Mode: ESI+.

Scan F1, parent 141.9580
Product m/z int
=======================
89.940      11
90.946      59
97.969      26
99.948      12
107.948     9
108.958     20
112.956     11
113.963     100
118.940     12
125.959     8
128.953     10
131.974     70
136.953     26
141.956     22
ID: Reads as inorganic or metal-containing ion. (p = 0.80). RT = 610 s

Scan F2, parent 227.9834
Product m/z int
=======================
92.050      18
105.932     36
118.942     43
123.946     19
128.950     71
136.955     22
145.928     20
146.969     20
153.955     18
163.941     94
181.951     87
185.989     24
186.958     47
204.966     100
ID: Reads as inorganic or metal-containing ion. This scan alone may not settle the call. (p = 0.78). RT = 621 s

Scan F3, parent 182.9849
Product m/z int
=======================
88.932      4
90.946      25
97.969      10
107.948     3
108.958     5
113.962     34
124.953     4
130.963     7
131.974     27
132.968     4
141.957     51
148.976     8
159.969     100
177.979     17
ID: Reads as inorganic or metal-containing ion. (p = 0.80). RT = 606 s

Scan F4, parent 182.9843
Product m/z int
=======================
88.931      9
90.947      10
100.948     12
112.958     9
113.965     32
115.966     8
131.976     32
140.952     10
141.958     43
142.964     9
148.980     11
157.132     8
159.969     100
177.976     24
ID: Reads as inorganic or metal-containing ion. This scan alone may not settle the call. (p = 0.78). RT = 637 s

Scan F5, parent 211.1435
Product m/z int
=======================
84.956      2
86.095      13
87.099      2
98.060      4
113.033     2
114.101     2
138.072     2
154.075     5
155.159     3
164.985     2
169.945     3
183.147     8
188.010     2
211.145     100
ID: Mass differences fit CO to 183.147. Low-mass fragments fit 113.033 C4H5N2O2+, 86.095 C5H12N+. Possible markers: 86.095 (leucine or isoleucine immonium). Formula: undetermined. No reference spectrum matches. RT = 658 s

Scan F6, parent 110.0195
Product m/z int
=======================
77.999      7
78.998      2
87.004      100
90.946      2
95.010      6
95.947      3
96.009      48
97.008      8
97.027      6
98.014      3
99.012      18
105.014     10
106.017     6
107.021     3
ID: Reads as magnesium adduct ion (MgC2H7O2Na+). (p = 0.81). RT = 628 s

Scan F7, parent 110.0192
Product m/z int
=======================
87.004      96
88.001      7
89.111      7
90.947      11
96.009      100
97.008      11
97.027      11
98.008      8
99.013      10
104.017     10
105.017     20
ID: Reads as magnesium adduct ion (MgC2H4N3O+). This scan alone may not settle the call. (p = 0.90). RT = 676 s

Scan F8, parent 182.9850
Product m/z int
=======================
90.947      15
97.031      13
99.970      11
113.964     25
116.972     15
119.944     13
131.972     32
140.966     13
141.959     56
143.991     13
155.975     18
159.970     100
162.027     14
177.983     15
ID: Reads as inorganic or metal-containing ion. This scan alone may not settle the call. (p = 0.78). RT = 746 s

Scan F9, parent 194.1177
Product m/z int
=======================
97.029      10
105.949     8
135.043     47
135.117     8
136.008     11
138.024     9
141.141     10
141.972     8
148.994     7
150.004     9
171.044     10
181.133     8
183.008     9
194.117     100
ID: Best ion formula, uncertain: C11H16NO2+. RT = 662 s

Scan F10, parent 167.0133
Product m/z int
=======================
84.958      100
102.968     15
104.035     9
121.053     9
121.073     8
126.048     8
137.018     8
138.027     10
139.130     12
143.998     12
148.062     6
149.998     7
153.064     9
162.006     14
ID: Reads as inorganic or metal-containing ion. (p = 0.80). RT = 747 s

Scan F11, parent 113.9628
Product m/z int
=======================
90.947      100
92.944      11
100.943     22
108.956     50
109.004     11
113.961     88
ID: Reads as iron adduct ion (FeC2H4NO+). This scan alone may not settle the call. (p = 0.90). RT = 740 s

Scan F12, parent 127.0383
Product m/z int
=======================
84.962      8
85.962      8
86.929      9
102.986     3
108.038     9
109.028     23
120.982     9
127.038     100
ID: Best ion formula, uncertain: C6H7O3+. This scan alone may not settle the call. RT = 654 s

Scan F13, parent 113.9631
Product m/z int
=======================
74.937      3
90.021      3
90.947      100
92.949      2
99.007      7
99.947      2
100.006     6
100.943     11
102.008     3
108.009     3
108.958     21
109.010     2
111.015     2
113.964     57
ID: Reads as inorganic or metal-containing ion. (p = 0.80). RT = 604 s

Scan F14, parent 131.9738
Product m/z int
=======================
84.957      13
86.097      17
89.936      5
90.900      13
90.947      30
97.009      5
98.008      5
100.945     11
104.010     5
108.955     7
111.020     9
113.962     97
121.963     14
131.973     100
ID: Reads as inorganic or metal-containing ion. (p = 0.80). RT = 607 s

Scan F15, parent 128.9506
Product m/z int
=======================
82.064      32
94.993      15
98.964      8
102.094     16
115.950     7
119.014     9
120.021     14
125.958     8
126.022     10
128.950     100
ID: Best ion formula, uncertain: C2H3Cl2O2+. RT = 621 s

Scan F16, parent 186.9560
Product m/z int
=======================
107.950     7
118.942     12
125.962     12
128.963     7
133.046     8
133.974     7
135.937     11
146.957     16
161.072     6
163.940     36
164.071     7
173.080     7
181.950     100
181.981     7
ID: Reads as inorganic or metal-containing ion. This scan alone may not settle the call. (p = 0.76). RT = 650 s

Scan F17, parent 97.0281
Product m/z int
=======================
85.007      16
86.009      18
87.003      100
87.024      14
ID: Best ion formula, uncertain: C5H5O2+. This scan alone may not settle the call. RT = 737 s

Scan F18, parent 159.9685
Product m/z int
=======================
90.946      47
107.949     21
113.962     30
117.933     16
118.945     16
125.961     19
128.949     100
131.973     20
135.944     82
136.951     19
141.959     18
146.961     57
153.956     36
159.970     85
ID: Best ion formula, uncertain: C4H2NO4S+. This scan alone may not settle the call. Much of the strong signal is not assigned to this ion. RT = 614 s

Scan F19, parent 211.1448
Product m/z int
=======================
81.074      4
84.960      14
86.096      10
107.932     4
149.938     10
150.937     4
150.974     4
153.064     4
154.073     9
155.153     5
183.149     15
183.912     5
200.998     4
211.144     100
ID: Ion C11H19N2O2+, likely [M+H]+ of C11H18N2O2; structure open. RT = 612 s

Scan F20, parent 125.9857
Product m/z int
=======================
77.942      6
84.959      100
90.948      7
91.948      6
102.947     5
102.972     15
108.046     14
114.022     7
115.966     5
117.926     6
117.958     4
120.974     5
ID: Reads as calcium adduct ion (CaC3H4NO2+). (p = 0.65). RT = 612 s

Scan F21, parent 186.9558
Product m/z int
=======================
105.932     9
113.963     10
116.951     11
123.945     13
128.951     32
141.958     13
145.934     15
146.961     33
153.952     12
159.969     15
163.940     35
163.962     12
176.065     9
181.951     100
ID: Reads as inorganic or metal-containing ion. (p = 0.80). RT = 618 s

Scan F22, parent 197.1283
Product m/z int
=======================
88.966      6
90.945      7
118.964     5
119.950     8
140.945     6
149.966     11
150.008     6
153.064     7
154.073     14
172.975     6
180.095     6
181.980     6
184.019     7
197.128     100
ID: Best ion formula, uncertain: C10H17N2O2+. RT = 612 s

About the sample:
Organism listed for the study: Homo sapiens
Acquired on: maXis
Strain: Bacteroides sp. 4 1 36
Setting: anaerobic
Medium: reinforced clostridial medium
Method: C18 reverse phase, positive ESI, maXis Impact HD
Extract: SPE, 100% methanol elution
Material: culture supernatant
Project: HMP cultures full set
Repository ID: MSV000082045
